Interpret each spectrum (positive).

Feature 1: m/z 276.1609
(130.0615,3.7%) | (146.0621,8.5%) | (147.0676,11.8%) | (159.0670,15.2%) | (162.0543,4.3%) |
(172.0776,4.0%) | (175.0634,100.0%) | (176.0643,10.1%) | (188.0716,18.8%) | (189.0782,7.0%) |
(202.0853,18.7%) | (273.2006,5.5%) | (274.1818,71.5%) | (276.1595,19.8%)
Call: C16H22NO3+; most likely C16H21NO3 as [M+H]+. No structure assigned. It comes off at 249 s.
Peak formulas, by exact mass: 162.0543: C9H8NO2+; 172.0776: C11H10NO+; 188.0716: C11H10NO2+ loss of C5H12O; 202.0853: C12H12NO2+ loss of C4H10O; 276.1595: C16H22NO3+ (precursor)
Possible structures (probability): 2-heptyl-1,3-dihydroxyquinolin-4-one, CCCCCCCc1c(O)c(=O)c2ccccc2n1O as [M+H]+: 0.14; 1-hydroxy-2-(7-hydroxyheptyl)quinolin-1-ium-4-ol, OCCCCCCCc1cc(O)c2ccccc2[n+]1O as [M+H]+: 0.11; 3-hydroxy-2-(7-hydroxyheptyl)-1H-quinolin-4-one, OCCCCCCCc1nc2ccccc2c(O)c1O as [M+H]+ (in silico): 0.11; other: 0.64

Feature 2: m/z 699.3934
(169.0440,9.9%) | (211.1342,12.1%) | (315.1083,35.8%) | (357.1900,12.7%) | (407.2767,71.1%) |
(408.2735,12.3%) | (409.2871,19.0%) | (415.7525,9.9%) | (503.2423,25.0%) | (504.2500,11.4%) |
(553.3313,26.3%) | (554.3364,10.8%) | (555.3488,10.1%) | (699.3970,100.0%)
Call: C34H60NaO13+; most likely C34H60O13 as [M+Na]+. No structure assigned. It comes off at 308 s.
Peak formulas, by exact mass: 211.1342: C12H19O3+; 503.2423: C22H40NaO11+; 553.3313: C28H50NaO9+; 699.3970: C34H60NaO13+ (precursor)
Possible structures for C34H60O13 [M+Na]+ (probability): CCCCCCCC=CC(CC(=O)O)OC(=O)CC(CCCCCCC)OC1OC(C)C(O)C(O)C1OC1OC(C)C(O)C(O)C1O (in silico): 0.12; other: 0.88

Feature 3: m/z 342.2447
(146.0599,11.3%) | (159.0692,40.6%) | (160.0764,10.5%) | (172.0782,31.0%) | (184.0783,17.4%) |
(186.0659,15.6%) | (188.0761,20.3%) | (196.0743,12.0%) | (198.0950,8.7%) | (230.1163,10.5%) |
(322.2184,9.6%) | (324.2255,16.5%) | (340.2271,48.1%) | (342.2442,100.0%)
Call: Best ion formula, uncertain: C22H32NO2+. A better scan would help confirm this. It comes off at 308 s.

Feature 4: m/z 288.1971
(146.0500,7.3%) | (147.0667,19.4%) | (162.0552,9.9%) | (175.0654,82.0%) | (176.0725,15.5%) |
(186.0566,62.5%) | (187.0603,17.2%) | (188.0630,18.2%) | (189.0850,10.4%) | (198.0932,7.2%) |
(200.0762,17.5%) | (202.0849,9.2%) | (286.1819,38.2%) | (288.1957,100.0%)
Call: The ion is C18H26NO2+. A better scan would help confirm this. Much of the strong signal is not assigned to this ion. It comes off at 345 s.

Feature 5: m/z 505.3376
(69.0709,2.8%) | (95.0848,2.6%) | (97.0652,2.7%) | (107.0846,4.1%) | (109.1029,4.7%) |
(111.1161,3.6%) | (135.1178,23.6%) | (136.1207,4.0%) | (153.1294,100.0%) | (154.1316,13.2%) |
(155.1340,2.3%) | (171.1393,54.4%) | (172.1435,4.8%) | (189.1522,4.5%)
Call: [M+H]+ of C26H48O9; probably Rha-C10-C10, CCCCCCCC(CC(=O)O)OC(=O)CC(CCCCCCC)OC1OC(C)C(O)C(O)C1O or a near isomer. Much of the strong signal is not assigned to this ion. It comes off at 315 s.

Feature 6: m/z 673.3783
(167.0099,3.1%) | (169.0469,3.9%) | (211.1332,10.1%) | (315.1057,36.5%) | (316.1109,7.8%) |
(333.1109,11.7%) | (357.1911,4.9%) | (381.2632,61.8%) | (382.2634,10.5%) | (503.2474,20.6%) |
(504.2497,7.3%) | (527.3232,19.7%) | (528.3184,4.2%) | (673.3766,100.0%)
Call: [M+Na]+ of C32H58O13; a weak lead is Rha-Rha-C10-C10, CCCCCCCC(CC(=O)O)OC(=O)CC(CCCCCCC)OC1OC(C)C(O)C(O)C1OC1OC(C)C(O)C(O)C1O or something close to it. It comes off at 291 s.
Peak formulas, by exact mass: 169.0469: C6H10NaO4+; 211.1332: C12H19O3+; 673.3766: C32H58NaO13+ (precursor)
Possible structures for C32H58O13 [M+Na]+ (probability): Rha-Rha-C10-C10, CCCCCCCC(CC(=O)O)OC(=O)CC(CCCCCCC)OC1OC(C)C(O)C(O)C1OC1OC(C)C(O)C(O)C1O: 0.65; CCCCCCCC(CC(=O)O)OC(=O)CC(CCCCCCC)OC1OC(C)C(O)C(OC2OC(C)C(O)C(O)C2O)C1O: 0.06; CCCCCCCC(CC(=O)O)OC(=O)CC(CCCCCCC)OC1(OC2OC(C)C(O)C(O)C2O)COC(C)C(O)C1O: 0.05; CCCCCC(C)C(CC(=O)O)OC(=O)CC(OC1OC(C)C(O)C(O)C1OC1OC(C)C(O)C(O)C1O)C(C)CCCCC: 0.04; other: 0.20

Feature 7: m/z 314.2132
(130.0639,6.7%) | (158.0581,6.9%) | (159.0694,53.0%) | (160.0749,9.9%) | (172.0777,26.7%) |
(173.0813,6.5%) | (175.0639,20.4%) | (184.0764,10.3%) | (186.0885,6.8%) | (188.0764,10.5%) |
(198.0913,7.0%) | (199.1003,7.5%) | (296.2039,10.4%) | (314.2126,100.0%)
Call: C20H28NO2+; most likely C20H27NO2 as [M+H]+. No structure assigned. It comes off at 274 s.
Peak formulas, by exact mass: 130.0639: C9H8N+; 158.0581: C10H8NO+; 184.0764: C12H10NO+; 198.0913: C13H12NO+; 296.2039: C20H26NO+ loss of H2O; 314.2126: C20H28NO2+ (precursor)
Possible structures for C20H27NO2 [M+H]+ (probability): 2-((Z)-undec-4'-enyl)-4-hydroxyquinoline N-oxide, CCCCCCC=CCCCc1cc(O)c2ccccc2[n+]1[O-]: 0.30; other: 0.70

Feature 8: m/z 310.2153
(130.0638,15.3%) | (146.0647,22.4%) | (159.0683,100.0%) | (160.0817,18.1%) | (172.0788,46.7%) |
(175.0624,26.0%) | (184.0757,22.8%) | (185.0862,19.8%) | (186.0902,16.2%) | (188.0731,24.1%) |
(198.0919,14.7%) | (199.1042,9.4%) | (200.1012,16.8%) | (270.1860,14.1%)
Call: Best ion formula, uncertain: C21H28NO+. Class: Quinolines and derivatives. It comes off at 298 s.
Peak formulas, by exact mass: 130.0638: C9H8N+; 184.0757: C12H10NO+; 186.0902: C12H12NO+; 198.0919: C13H12NO+; 270.1860: C18H24NO+ loss of C3H4
Possible structures for C21H27NO [M+H]+ (probability): 2-[(E)-non-1-enyl]-1-prop-2-enylquinolin-4-one, C=CCn1c(C=CCCCCCCC)cc(=O)c2ccccc21: 0.08; 1-methyl-2-undeca-1,5-dienylquinolin-4-one, CCCCCC=CCCC=Cc1cc(=O)c2ccccc2n1C: 0.04; other: 0.88

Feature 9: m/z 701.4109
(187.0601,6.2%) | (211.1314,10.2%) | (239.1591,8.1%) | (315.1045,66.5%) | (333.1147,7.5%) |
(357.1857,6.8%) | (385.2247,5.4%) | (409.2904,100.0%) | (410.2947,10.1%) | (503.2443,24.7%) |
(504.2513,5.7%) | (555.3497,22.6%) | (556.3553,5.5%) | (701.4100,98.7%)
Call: [M+Na]+ of C34H62O13; a weak lead is CCCCCCCCCC(CC(=O)O)OC(=O)CC(CCCCCCC)OC1OC(C)C(O)C(O)C1OC1OC(C)C(O)C(O)C1O or something close to it. It comes off at 320 s.
Peak formulas, by exact mass: 187.0601: C8H11O5+; 239.1591: C12H24NaO3+; 385.2247: C20H33O7+; 555.3497: C28H52NaO9+; 701.4100: C34H62NaO13+ (precursor)
Possible structures for C34H62O13 [M+Na]+ (probability): CCCCCCCCCC(CC(=O)O)OC(=O)CC(CCCCCCC)OC1OC(C)C(O)C(O)C1OC1OC(C)C(O)C(O)C1O: 0.38; other: 0.62

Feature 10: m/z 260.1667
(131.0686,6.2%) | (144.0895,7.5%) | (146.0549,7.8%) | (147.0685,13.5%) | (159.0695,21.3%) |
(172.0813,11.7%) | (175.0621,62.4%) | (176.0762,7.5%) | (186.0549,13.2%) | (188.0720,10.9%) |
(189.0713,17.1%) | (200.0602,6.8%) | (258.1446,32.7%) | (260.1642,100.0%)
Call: Likely calcium adduct ion: CaC15H26N+. It comes off at 319 s.

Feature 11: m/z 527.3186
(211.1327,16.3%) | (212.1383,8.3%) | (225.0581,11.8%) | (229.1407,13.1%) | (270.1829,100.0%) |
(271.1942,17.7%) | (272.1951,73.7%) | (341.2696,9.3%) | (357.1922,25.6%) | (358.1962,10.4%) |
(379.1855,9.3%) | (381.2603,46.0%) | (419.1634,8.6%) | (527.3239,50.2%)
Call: [M+Na]+ of C26H48O9; a weak lead is Rha-C10-C10, CCCCCCCC(CC(=O)O)OC(=O)CC(CCCCCCC)OC1OC(C)C(O)C(O)C1O or something close to it. It comes off at 254 s.
Peak formulas, by exact mass: 225.0581: C7H13O8+; 381.2603: C20H38NaO5+; 527.3239: C26H48NaO9+ (precursor)
Possible structures for C26H48O9 [M+Na]+ (probability): Rha-C10-C10, CCCCCCCC(CC(=O)O)OC(=O)CC(CCCCCCC)OC1OC(C)C(O)C(O)C1O: 0.64; other: 0.36

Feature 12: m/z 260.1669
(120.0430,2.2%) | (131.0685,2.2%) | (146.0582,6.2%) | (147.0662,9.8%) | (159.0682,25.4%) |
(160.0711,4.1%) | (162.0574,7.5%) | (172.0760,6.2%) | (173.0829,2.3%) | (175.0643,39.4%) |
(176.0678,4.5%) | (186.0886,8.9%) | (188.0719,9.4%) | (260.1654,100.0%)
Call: Likely calcium adduct ion: CaC15H26N+. It comes off at 206 s.

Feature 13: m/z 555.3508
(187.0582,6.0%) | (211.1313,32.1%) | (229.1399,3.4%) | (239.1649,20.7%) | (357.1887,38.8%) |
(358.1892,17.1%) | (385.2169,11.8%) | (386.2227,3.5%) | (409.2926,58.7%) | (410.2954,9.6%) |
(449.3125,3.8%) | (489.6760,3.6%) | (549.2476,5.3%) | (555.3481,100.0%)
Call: [M+Na]+ of C28H52O9; a weak lead is CCCCCCCCCC(CC(=O)O)OC(=O)CC(CCCCCCC)OC1OC(C)C(O)C(O)C1O or something close to it. It comes off at 341 s.
Peak formulas, by exact mass: 229.1399: C10H22NaO4+; 239.1649: C14H23O3+; 385.2169: C18H34NaO7+; 409.2926: C22H42NaO5+; 449.3125: C23H45O8+; 555.3481: C28H52NaO9+ (precursor)
Possible structures for C28H52O9 [M+Na]+ (probability): CCCCCCCCCC(CC(=O)O)OC(=O)CC(CCCCCCC)OC1OC(C)C(O)C(O)C1O: 0.40; CCCCCCCCCC(CC(=O)OC(CCCCCCC)CC(=O)O)OC1OC(C)C(O)C(O)C1O: 0.15; other: 0.45

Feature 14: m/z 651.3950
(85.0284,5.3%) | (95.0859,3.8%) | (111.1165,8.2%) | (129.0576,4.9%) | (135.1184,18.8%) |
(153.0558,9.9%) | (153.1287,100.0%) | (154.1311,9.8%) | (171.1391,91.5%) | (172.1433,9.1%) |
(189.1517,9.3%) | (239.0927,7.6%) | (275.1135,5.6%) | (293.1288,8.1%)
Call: [M+H]+ of C32H58O13; a weak lead is Rha-Rha-C10-C10, CCCCCCCC(CC(=O)O)OC(=O)CC(CCCCCCC)OC1OC(C)C(O)C(O)C1OC1OC(C)C(O)C(O)C1O or something close to it. It comes off at 291 s.
Peak formulas, by exact mass: 85.0284: C4H5O2+; 111.1165: C8H15+; 135.1184: C10H15+; 153.0558: C8H9O3+; 153.1287: C10H17O+; 171.1391: C10H19O2+; 239.0927: C12H15O5+; 275.1135: C12H19O7+
Possible structures for C32H58O13 [M+H]+ (probability): Rha-Rha-C10-C10, CCCCCCCC(CC(=O)O)OC(=O)CC(CCCCCCC)OC1OC(C)C(O)C(O)C1OC1OC(C)C(O)C(O)C1O: 0.50; CCCCCCCC(CC(=O)O)OC(=O)CC(CCCCCCC)OC1OC(C)C(O)C(OC2OC(C)C(O)C(O)C2O)C1O: 0.08; other: 0.42

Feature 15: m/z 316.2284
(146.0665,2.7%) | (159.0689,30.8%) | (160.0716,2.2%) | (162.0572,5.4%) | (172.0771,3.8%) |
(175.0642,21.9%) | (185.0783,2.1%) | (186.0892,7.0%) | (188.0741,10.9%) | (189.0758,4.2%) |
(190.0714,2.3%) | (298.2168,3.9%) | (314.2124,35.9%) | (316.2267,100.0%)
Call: C20H30NO2+; most likely C20H29NO2 as [M+H]+. No structure assigned. Class: Quinolines and derivatives. It comes off at 304 s.
Peak formulas, by exact mass: 172.0771: C11H10NO+; 186.0892: C12H12NO+; 298.2168: C20H28NO+ loss of H2O; 316.2267: C20H30NO2+ (precursor)
Possible structures for C20H29NO2 [M+H]+ (probability): 1-hydroxy-2-undecylquinolin-4-one, CCCCCCCCCCCc1cc(=O)c2ccccc2n1O: 0.46; 3-hydroxy-2-undecyl-1H-quinolin-4-one, CCCCCCCCCCCc1[nH]c2ccccc2c(=O)c1O: 0.06; 2-decyl-1-hydroxy-3-methylquinolin-4-one, CCCCCCCCCCc1c(C)c(=O)c2ccccc2n1O: 0.04; other: 0.44

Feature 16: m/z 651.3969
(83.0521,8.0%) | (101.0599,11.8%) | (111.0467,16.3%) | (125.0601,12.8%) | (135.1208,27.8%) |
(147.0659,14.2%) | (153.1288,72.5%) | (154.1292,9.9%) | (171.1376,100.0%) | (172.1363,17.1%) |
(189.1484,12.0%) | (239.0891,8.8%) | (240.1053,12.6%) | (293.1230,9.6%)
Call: [M+H]+ of C32H58O13; a weak lead is Rha-Rha-C10-C10, CCCCCCCC(CC(=O)O)OC(=O)CC(CCCCCCC)OC1OC(C)C(O)C(O)C1OC1OC(C)C(O)C(O)C1O or something close to it. Class: Fatty Acyls. It comes off at 314 s.
Peak formulas, by exact mass: 101.0599: C5H9O2+; 125.0601: C7H9O2+; 147.0659: C6H11O4+; 153.1288: C10H17O+; 171.1376: C10H19O2+; 189.1484: C10H21O3+; 239.0891: C12H15O5+; 293.1230: C12H21O8+
Possible structures for C32H58O13 [M+H]+ (probability): Rha-Rha-C10-C10, CCCCCCCC(CC(=O)O)OC(=O)CC(CCCCCCC)OC1OC(C)C(O)C(O)C1OC1OC(C)C(O)C(O)C1O: 0.59; CCCCCCCC(CC(=O)O)OC(=O)CC(CCCCCCC)OC1OC(C)C(O)C(OC2OC(C)C(O)C(O)C2O)C1O: 0.12; other: 0.29

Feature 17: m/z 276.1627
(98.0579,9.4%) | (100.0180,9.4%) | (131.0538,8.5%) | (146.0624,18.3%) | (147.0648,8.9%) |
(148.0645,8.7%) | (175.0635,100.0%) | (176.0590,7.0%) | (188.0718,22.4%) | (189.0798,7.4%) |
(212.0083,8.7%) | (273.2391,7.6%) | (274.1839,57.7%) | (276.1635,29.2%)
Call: C16H22NO3+; most likely C16H21NO3 as [M+H]+. No structure assigned. It comes off at 221 s.
Peak formulas, by exact mass: 188.0718: C11H10NO2+ loss of C5H12O
Possible structures for C16H21NO3 [M+H]+ (probability): 2-heptyl-1,3-dihydroxyquinolin-4-one, CCCCCCCc1c(O)c(=O)c2ccccc2n1O: 0.10; 3-hydroxy-2-(7-hydroxyheptyl)-1H-quinolin-4-one, OCCCCCCCc1nc2ccccc2c(O)c1O (in silico): 0.09; O=c1cc(CCCCCCCO)[nH]c2c(O)cccc12 (in silico): 0.03; other: 0.78

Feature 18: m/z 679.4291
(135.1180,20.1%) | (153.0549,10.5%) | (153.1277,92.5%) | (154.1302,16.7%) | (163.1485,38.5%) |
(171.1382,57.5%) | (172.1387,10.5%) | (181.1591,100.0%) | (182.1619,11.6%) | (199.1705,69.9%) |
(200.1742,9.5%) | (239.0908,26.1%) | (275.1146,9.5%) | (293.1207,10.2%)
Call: [M+H]+ of C34H62O13; a weak lead is CCCCCCCCCC(CC(=O)OC(CCCCCCC)CC(=O)O)OC1OC(C)C(O)C(O)C1OC1OC(C)C(O)C(O)C1O or something close to it. It comes off at 321 s.
Peak formulas, by exact mass: 135.1180: C10H15+; 153.0549: C8H9O3+; 153.1277: C10H17O+; 163.1485: C12H19+; 171.1382: C10H19O2+; 181.1591: C12H21O+; 199.1705: C12H23O2+; 239.0908: C12H15O5+; 275.1146: C12H19O7+; 293.1207: C12H21O8+
Possible structures for C34H62O13 [M+H]+ (probability): CCCCCCCCCC(CC(=O)OC(CCCCCCC)CC(=O)O)OC1OC(C)C(O)C(O)C1OC1OC(C)C(O)C(O)C1O: 0.18; CCCCCCCCCC(CC(=O)O)OC(=O)CC(CCCCCCC)OC1OC(C)C(O)C(O)C1OC1OC(C)C(O)C(O)C1O: 0.14; other: 0.68

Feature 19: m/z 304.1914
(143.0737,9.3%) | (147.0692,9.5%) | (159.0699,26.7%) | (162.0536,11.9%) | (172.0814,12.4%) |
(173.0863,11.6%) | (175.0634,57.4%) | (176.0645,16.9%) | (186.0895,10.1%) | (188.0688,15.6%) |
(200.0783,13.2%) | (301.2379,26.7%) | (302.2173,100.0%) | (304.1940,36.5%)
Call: The ion is C18H26NO3+. Much of the strong signal is not assigned to this ion. It comes off at 288 s.

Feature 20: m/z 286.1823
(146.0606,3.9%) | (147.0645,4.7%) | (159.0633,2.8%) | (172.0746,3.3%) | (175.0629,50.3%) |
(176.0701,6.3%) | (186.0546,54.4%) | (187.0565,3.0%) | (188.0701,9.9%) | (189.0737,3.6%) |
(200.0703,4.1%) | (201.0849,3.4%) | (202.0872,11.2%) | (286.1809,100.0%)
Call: Likely calcium adduct ion: CaC15H29NNa+. It comes off at 299 s.

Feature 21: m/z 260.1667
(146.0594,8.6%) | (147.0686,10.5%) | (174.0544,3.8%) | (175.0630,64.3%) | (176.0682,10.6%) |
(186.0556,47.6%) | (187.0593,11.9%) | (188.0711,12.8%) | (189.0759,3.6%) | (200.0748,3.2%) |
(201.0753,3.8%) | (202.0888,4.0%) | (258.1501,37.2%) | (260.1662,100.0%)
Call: C16H22NO2+; most likely C16H21NO2 as [M+H]+. No structure assigned. It comes off at 254 s.

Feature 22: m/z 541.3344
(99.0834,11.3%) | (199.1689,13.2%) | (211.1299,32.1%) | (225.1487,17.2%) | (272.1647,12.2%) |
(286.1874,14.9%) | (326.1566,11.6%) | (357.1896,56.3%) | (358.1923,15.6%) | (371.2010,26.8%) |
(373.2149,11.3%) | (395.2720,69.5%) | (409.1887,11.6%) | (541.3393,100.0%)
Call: C27H50NaO9+; most likely C27H50O9 as [M+Na]+. No structure assigned. A better scan would help confirm this. It comes off at 329 s.
Peak formulas, by exact mass: 199.1689: C12H23O2+; 211.1299: C10H20NaO3+; 371.2010: C17H32NaO7+; 395.2720: C21H40NaO5+; 541.3393: C27H50NaO9+ (precursor)
Possible structures for C27H50O9 [M+Na]+ (probability): CCCCCCCCC(CC(=O)OC(CCCCCCC)CC(=O)O)OC1OC(C)C(O)C(O)C1O: 0.05; CCCCCCCCC(CC(=O)O)OC(=O)CC(CCCCCCC)OC1OC(C)C(O)C(O)C1O (in silico): 0.05; other: 0.90

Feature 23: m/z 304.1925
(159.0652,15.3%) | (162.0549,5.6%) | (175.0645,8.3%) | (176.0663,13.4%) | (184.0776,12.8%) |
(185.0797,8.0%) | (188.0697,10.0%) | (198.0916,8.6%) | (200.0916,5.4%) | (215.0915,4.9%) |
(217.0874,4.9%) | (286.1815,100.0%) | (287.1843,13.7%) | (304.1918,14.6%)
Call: Best ion formula, uncertain: C18H26NO3+. It comes off at 233 s.
Peak formulas, by exact mass: 162.0549: C9H8NO2+; 188.0697: C11H10NO2+; 217.0874: C13H13O3+ loss of C5H13N; 286.1815: C18H24NO2+ loss of H2O; 304.1918: C18H26NO3+ (precursor)

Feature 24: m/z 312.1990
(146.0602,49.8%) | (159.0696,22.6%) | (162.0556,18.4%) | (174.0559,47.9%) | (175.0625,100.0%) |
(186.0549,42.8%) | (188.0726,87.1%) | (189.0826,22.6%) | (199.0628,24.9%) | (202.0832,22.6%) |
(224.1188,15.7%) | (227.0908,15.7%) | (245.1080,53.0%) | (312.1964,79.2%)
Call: Best ion formula, uncertain: C20H26NO2+. A better scan would help confirm this. It comes off at 309 s.
Peak formulas, by exact mass: 146.0602: C9H8NO+; 162.0556: C9H8NO2+; 174.0559: C10H8NO2+; 186.0549: C11H8NO2+; 188.0726: C11H10NO2+; 312.1964: C20H26NO2+ (precursor)

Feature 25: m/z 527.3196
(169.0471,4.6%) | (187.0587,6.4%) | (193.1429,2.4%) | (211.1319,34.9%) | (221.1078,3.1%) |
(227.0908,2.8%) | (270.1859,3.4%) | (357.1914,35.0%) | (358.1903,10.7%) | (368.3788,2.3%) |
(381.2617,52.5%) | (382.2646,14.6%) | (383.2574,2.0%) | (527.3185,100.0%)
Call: [M+Na]+ of C26H48O9; probably Rha-C10-C10, CCCCCCCC(CC(=O)O)OC(=O)CC(CCCCCCC)OC1OC(C)C(O)C(O)C1O or a near isomer. Class: Fatty Acyls. It comes off at 310 s.
Peak formulas, by exact mass: 169.0471: C6H10NaO4+; 193.1429: C9H21O4+; 381.2617: C20H38NaO5+; 527.3185: C26H48NaO9+ (precursor)
Possible structures for C26H48O9 [M+Na]+ (probability): Rha-C10-C10, CCCCCCCC(CC(=O)O)OC(=O)CC(CCCCCCC)OC1OC(C)C(O)C(O)C1O: 0.78; other: 0.22

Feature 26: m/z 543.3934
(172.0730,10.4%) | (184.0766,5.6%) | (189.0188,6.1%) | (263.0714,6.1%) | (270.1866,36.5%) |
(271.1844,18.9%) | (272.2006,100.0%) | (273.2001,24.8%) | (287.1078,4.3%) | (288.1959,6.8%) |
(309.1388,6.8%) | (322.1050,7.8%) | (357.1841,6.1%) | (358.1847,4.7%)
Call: Best ion formula, uncertain: C36H51N2O2+. It comes off at 269 s.
Peak formulas, by exact mass: 184.0766: C12H10NO+; 270.1866: C18H24NO+; 272.2006: C18H26NO+; 287.1078: C20H15O2+; 288.1959: C18H26NO2+; 357.1841: C25H25O2+

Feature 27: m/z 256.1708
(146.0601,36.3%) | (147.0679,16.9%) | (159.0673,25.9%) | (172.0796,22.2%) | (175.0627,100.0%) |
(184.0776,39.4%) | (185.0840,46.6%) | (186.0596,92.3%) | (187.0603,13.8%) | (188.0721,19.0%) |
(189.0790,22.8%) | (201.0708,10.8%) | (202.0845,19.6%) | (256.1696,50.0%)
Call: The ion is C17H22NO+. A better scan would help confirm this. Much of the strong signal is not assigned to this ion. It comes off at 248 s.

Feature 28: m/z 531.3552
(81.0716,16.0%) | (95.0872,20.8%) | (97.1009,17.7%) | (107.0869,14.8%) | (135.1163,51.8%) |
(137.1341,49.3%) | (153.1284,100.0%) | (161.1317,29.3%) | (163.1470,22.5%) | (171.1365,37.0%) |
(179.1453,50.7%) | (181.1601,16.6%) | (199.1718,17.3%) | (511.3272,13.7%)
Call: C28H51O9+; most likely C28H50O9 as [M+H]+. No structure assigned. It comes off at 334 s.
Peak formulas, by exact mass: 81.0716: C6H9+; 95.0872: C7H11+; 97.1009: C7H13+; 107.0869: C8H11+; 135.1163: C10H15+; 137.1341: C10H17+; 153.1284: C10H17O+; 161.1317: C12H17+; 163.1470: C12H19+; 171.1365: C10H19O2+; 181.1601: C12H21O+
Possible structures for C28H50O9 [M+H]+ (probability): CCCCC=CCCCC(CC(=O)OC(CCCCCCC)CC(=O)O)OC1OC(C)C(O)C(O)C1O: 0.30; CCCCCCC=CCC(CC(=O)O)OC(=O)CC(CCCCCCC)OC1OC(C)C(O)C(O)C1O (in silico): 0.03; other: 0.67

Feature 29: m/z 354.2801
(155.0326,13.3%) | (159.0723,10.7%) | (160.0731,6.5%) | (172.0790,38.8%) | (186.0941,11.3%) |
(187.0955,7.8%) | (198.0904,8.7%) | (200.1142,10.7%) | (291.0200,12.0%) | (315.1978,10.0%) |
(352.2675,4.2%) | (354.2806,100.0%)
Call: The ion is C24H36NO+. A better scan would help confirm this. Much of the strong signal is not assigned to this ion. It comes off at 342 s.

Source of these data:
Sample origin: Pseudomonas aeruginosa
Instrument: microTOF LC
Extract: ethyl acetate/methanol
Genotype: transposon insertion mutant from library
Strain: PA14
Dataset: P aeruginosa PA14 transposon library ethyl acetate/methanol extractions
